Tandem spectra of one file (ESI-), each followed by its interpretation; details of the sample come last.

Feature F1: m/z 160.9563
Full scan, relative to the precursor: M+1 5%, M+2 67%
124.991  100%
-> Best ion formula, uncertain: C6H3Cl2O-. May be an in-source fragment. Much of the strong signal is not assigned to this ion. Retention time: 2935 s. CE 35.

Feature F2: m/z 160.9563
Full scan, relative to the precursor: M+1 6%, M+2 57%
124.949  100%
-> Best ion formula, uncertain: C6H3Cl2O-. May be an in-source fragment. Much of the strong signal is not assigned to this ion. Retention time: 2949 s. CE 35.

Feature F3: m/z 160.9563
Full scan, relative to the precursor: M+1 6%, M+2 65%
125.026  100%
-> Best ion formula, uncertain: C6H3Cl2O-. May be an in-source fragment. Much of the strong signal is not assigned to this ion. Retention time: 2946 s. CE 35.

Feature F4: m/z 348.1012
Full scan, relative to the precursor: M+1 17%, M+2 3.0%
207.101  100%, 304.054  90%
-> Tentatively Ampicillin, CC1(C)SC2C(NC(=O)C(N)c3ccccc3)C(=O)N2C1C(=O)O or a related isomer (C16H19N3O4S, [M-H]-). This scan alone may not settle the call. (p = 0.68). Retention time: 2932 s. CE 35.
Chance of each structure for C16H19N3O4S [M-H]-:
- Ampicillin, CC1(C)SC2C(NC(=O)C(N)c3ccccc3)C(=O)N2C1C(=O)O (68%)
- Penicillin T, CC1(C)SC2C(NC(=O)Cc3ccc(N)cc3)C(=O)N2C1C(=O)O (3%)
- not listed (29%)

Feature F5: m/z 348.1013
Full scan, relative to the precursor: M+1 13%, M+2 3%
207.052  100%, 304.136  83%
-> Tentatively Ampicillin, CC1(C)SC2C(NC(=O)C(N)c3ccccc3)C(=O)N2C1C(=O)O or a related isomer (C16H19N3O4S, [M-H]-). This scan alone may not settle the call. (p = 0.68). Retention time: 2924 s. CE 35.
Chance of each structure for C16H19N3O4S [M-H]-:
- Ampicillin, CC1(C)SC2C(NC(=O)C(N)c3ccccc3)C(=O)N2C1C(=O)O (68%)
- Penicillin T, CC1(C)SC2C(NC(=O)Cc3ccc(N)cc3)C(=O)N2C1C(=O)O (3%)
- not listed (29%)

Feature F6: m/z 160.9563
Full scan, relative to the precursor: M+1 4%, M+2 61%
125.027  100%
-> Best ion formula, uncertain: C6H3Cl2O-. May be an in-source fragment. Much of the strong signal is not assigned to this ion. Retention time: 2939 s. CE 35.

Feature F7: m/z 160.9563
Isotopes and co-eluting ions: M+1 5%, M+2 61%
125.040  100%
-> Best ion formula, uncertain: C6H3Cl2O-. May be an in-source fragment. Much of the strong signal is not assigned to this ion. Retention time: 2925 s. CE 35.

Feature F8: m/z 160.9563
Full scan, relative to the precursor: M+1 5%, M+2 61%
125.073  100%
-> Best ion formula, uncertain: C6H3Cl2O-. May be an in-source fragment. Much of the strong signal is not assigned to this ion. Retention time: 2942 s. CE 35.

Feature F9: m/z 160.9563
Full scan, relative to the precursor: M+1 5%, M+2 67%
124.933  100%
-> Likely inorganic or metal-containing ion. (p = 0.65). Retention time: 2926 s. CE 35.

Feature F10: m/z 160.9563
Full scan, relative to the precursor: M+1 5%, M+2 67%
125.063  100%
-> Best ion formula, uncertain: C6H3Cl2O-. May be an in-source fragment. Much of the strong signal is not assigned to this ion. Retention time: 2931 s. CE 35.

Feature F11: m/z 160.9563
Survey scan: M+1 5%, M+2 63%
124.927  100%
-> Best ion formula, uncertain: C6H3Cl2O-. May be an in-source fragment. Much of the strong signal is not assigned to this ion. Retention time: 2922 s. CE 35.

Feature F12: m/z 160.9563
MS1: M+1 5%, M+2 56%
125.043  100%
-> Best ion formula, uncertain: C6H3Cl2O-. May be an in-source fragment. Much of the strong signal is not assigned to this ion. Retention time: 2921 s. CE 35.

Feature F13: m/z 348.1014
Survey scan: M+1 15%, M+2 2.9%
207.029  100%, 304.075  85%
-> Tentatively Ampicillin, CC1(C)SC2C(NC(=O)C(N)c3ccccc3)C(=O)N2C1C(=O)O or a related isomer (C16H19N3O4S, [M-H]-). This scan alone may not settle the call. (p = 0.68). Retention time: 2939 s. CE 35.
Chance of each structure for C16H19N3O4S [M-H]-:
- Ampicillin, CC1(C)SC2C(NC(=O)C(N)c3ccccc3)C(=O)N2C1C(=O)O (68%)
- Penicillin T, CC1(C)SC2C(NC(=O)Cc3ccc(N)cc3)C(=O)N2C1C(=O)O (3%)
- not listed (29%)
Annotated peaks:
- 304.075 = C14H14N3O3S-

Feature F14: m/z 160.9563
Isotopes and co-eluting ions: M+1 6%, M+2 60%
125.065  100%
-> Best ion formula, uncertain: C6H3Cl2O-. May be an in-source fragment. Much of the strong signal is not assigned to this ion. Retention time: 2928 s. CE 35.

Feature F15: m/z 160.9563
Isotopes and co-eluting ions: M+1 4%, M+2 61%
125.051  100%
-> Best ion formula, uncertain: C6H3Cl2O-. May be an in-source fragment. Much of the strong signal is not assigned to this ion. Retention time: 2944 s. CE 35.

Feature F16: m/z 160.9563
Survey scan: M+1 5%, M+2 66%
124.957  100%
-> Best ion formula, uncertain: C6H3Cl2O-. May be an in-source fragment. Retention time: 2947 s. CE 35.

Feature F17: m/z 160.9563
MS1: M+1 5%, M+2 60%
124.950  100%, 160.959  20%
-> Composition C6H3Cl2O-; not identified further. May be an in-source fragment. Much of the strong signal is not assigned to this ion. Retention time: 2933 s. CE 35.

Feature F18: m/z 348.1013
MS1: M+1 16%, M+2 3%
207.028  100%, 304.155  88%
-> Tentatively Ampicillin, CC1(C)SC2C(NC(=O)C(N)c3ccccc3)C(=O)N2C1C(=O)O or a related isomer (C16H19N3O4S, [M-H]-). This scan alone may not settle the call. (p = 0.56). Retention time: 2940 s. CE 35.
Chance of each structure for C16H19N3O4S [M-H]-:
- Ampicillin, CC1(C)SC2C(NC(=O)C(N)c3ccccc3)C(=O)N2C1C(=O)O (56%)
- CC1(C)SC2CN(NC(=O)Cc3ccccc3)C(=O)N2C1C(=O)O (6%)
- Penicillin T, CC1(C)SC2C(NC(=O)Cc3ccc(N)cc3)C(=O)N2C1C(=O)O (6%)
- cephradine, CC1=C(C(=O)O)N2C(=O)C(NC(=O)C(N)C3=CCC=CC3)C2SC1 (4%)
- not listed (28%)

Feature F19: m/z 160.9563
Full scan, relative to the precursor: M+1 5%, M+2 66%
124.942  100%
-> Likely inorganic or metal-containing ion. (p = 0.65). Retention time: 2937 s. CE 35.

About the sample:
Listed for the study as a whole: Jatropha curcas, blank sample
MS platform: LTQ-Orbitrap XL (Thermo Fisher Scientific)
Sample metadata: isolate: KDRI2022_SE15_JC0002; organism: Jatropha curcas; dev stage: stage 2
Dataset: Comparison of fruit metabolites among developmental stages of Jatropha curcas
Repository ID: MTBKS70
